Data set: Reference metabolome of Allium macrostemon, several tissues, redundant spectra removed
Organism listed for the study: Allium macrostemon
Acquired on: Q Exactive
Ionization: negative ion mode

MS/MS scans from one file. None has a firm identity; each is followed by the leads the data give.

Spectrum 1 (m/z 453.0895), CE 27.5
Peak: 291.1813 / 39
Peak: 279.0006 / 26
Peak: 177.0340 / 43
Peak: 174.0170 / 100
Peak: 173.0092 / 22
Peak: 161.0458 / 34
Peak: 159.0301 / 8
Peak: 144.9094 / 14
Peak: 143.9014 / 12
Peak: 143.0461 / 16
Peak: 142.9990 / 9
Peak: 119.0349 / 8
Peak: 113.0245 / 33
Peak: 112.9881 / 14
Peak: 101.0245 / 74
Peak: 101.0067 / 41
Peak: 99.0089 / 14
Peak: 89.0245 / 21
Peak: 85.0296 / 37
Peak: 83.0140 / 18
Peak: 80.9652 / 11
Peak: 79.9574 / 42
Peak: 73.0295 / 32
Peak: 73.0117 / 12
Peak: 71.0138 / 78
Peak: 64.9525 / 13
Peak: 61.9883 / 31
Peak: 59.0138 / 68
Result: By mass alone: 173.0092 C6H5O6-, 161.0458 C6H9O5-, 159.0301 C6H7O5-, 143.0461 C5H7N2O3-, 142.9990 C5H3O5-, 119.0349 C4H7O4-, 113.0245 C5H5O3-, 101.0245 C4H5O3-, 99.0089 C4H3O3-, 89.0245 C3H5O3-, 85.0296 C4H5O2-, 83.0140 C4H3O2-, 73.0295 C3H5O2-, 71.0138 C3H3O2-, 59.0138 C2H3O2-. Tentative formulas, best first: C20H22ClN2O6S- (score 0.38, explains 95%).

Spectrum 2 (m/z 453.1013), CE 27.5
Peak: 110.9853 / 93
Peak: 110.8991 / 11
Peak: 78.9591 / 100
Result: C13H26O15P-; most likely C13H27O15P as [M-H]-. No structure assigned.
Fragment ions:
  110.9853 CH4O4P-
  78.9591 O3P-

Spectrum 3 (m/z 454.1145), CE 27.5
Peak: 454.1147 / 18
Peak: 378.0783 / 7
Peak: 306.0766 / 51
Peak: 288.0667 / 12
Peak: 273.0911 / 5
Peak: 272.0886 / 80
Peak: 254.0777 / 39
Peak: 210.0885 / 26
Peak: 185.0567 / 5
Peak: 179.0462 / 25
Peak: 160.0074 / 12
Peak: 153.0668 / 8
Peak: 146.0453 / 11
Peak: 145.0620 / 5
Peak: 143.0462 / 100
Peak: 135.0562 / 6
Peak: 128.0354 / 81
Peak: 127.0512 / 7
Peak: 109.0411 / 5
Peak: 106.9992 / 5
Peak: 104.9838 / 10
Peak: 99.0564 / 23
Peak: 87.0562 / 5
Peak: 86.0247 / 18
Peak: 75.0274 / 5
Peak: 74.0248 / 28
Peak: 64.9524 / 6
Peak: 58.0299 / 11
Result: By mass alone: 153.0668 C7H9N2O2-, 145.0620 C5H9N2O3-, 143.0462 C5H7N2O3-, 135.0562 C7H7N2O-, 128.0354 C5H6NO3-, 127.0512 C5H7N2O2-, 99.0564 C4H7N2O-, 87.0562 C3H7N2O-, 86.0247 C3H4NO2-, 74.0248 C2H4NO2-, 58.0299 C2H4NO-.
